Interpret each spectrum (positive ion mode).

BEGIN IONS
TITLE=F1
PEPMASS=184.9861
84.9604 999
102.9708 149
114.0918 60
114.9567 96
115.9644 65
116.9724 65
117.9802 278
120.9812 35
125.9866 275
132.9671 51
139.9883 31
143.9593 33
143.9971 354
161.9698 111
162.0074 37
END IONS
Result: Reads as inorganic or metal-containing ion. tR 3.7 min.

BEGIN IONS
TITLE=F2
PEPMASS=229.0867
56.9657 17
84.9605 9
86.0970 10
97.9920 61
115.9646 20
116.0026 19
116.0712 13
131.0496 104 C9H7O+ (C5H6O2 lost)
133.9752 9
141.0701 30 C11H9+ (C3H4O3 lost)
164.9680 5
168.0577 8
169.0656 22 C12H9O+ (C2H4O2 lost)
179.0496 10 C13H7O+ (CH6O2 lost)
183.0809 23 C13H11O+ (CH2O2 lost)
186.0678 31 C12H10O2+•
187.9871 16
197.0600 14 C13H9O2+ (CH4O lost)
201.0915 163 C13H13O2+ (CO lost)
211.0758 12 C14H11O2+ (H2O lost)
229.0865 999 C14H13O3+ (precursor)
END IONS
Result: [M+H]+ of C14H12O3, probably Desmethoxyyangonin, COc1cc(C=Cc2ccccc2)oc(=O)c1. tR 4.1 min.
Possible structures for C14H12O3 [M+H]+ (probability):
- Desmethoxyyangonin, COc1cc(C=Cc2ccccc2)oc(=O)c1: 73%
- 2-methoxy-6-[(E)-2-phenylethenyl]pyran-4-one, COc1cc(=O)cc(C=Cc2ccccc2)o1: 4%
- none of these: 23%

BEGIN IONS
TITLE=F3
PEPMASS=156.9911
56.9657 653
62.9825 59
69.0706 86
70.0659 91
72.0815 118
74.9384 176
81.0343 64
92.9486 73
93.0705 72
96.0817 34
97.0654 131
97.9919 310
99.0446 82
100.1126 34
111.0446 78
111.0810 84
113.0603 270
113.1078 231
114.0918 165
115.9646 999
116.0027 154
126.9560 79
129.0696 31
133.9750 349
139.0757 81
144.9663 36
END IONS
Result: Unknown. tR 4.2 min.

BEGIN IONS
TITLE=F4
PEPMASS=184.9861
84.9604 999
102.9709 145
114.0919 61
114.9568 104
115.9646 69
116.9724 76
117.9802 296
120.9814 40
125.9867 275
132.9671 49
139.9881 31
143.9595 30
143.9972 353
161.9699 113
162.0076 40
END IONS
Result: Reads as inorganic or metal-containing ion. tR 4.3 min.

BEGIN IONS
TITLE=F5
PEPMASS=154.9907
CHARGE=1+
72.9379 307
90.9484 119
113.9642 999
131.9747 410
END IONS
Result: Reads as inorganic or metal-containing ion. tR 4.3 min.

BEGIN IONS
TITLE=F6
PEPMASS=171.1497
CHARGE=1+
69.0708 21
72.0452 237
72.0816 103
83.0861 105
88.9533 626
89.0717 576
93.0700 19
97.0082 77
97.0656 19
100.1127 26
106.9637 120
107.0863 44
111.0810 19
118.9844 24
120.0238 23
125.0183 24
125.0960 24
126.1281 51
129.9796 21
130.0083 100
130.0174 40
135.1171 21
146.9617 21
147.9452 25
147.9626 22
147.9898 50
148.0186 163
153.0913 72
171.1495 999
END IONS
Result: The ion is C9H19N2O+. tR 4.5 min.

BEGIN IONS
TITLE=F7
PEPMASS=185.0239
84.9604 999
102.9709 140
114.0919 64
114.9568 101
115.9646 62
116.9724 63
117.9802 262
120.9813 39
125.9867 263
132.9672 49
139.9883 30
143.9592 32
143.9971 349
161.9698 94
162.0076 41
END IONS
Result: Reads as inorganic or metal-containing ion. tR 4.6 min.

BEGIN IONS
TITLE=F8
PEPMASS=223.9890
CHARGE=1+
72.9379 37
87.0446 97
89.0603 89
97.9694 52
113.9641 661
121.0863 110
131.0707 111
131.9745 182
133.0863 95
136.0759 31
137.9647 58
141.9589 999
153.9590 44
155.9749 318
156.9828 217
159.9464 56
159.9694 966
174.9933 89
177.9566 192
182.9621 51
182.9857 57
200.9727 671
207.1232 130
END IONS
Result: Reads as inorganic or metal-containing ion. tR 4.6 min.

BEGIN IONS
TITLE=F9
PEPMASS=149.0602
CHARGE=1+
103.0548 411 C8H7+ (CH2O2 lost)
131.0495 999 C9H7O+ (H2O lost)
149.0601 394 C9H9O2+ (precursor)
END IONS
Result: Likely formula C9H8O2 ([M+H]+, ion C9H9O2+). tR 4.7 min.
Possible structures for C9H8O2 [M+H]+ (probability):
- Cinnamic acid, O=C(O)C=Cc1ccccc1: 27%
- none of these: 73%

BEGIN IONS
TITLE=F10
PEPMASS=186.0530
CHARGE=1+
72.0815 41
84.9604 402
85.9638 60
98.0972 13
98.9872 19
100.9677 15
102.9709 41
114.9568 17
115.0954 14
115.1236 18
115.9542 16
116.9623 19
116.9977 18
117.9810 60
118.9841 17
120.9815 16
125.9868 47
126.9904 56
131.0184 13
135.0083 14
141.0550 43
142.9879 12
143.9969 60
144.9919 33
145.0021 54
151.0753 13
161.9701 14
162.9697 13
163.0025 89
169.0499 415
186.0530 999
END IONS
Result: The ion is C9H9NNaO2+. Another ion of the same compound would help confirm this. tR 4.8 min.

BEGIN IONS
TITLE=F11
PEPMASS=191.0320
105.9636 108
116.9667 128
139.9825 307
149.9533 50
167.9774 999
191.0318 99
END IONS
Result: Reads as inorganic or metal-containing ion. tR 5.0 min.

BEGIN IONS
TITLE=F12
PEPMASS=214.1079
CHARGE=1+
84.9604 66
131.9301 162
141.0551 53 C7H9O3+ (C3H7NO lost)
143.9970 44
149.9407 282
169.0499 999 C8H9O4+ (C2H7N lost)
172.9556 51
172.9776 176
END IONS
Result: Best ion formula, uncertain: C10H16NO4+. tR 5.1 min.

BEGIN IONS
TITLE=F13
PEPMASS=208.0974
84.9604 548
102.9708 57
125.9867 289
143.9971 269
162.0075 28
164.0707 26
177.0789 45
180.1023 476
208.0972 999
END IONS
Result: Best ion formula, uncertain: C11H14NO3+. This spectrum alone may not be enough to confirm it. tR 5.1 min.

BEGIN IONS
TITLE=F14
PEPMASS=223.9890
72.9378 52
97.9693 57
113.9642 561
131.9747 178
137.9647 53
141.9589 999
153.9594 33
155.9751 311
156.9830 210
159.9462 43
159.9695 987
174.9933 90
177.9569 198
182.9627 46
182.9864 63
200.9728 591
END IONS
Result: Reads as inorganic or metal-containing ion. tR 5.3 min.

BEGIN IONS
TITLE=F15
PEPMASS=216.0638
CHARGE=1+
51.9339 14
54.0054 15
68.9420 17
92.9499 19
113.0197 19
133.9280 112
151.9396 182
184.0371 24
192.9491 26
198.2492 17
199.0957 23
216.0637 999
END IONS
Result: The ion is C10H11NNaO3+. Another ion of the same compound would help confirm this. tR 5.6 min.

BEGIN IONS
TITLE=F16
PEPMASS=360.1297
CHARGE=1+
85.0291 88 C4H5O2+
127.0395 33
145.0499 53 C6H9O4+
147.0443 476 C9H7O2+
163.0393 999 C9H7O3+
164.0427 49
180.0875 31
181.0499 839 C9H9O4+
360.1294 64 C15H22NO9+ (precursor)
END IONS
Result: [M+NH4]+ of C15H18O9; probably Glucocaffeic acid, O=C(O)C=Cc1ccc(OC2OC(CO)C(O)C(O)C2O)c(O)c1 or a near isomer. Likely class: Organooxygen compounds. tR 5.8 min.
Possible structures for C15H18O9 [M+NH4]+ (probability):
- Glucocaffeic acid, O=C(O)C=Cc1ccc(OC2OC(CO)C(O)C(O)C2O)c(O)c1: 16%
- Caffeic acid 3-glucoside, O=C(O)C=Cc1ccc(O)c(OC2OC(CO)C(O)C(O)C2O)c1: 16%
- Caffeic acid hexoside, O=C(C=Cc1ccc(O)c(O)c1)OC1OC(CO)C(O)C(O)C1O: 11%
- none of these: 57%

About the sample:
Organism or sample type: Piper betle
Instrument: Q Exactive
This injection: material: leaf
Project: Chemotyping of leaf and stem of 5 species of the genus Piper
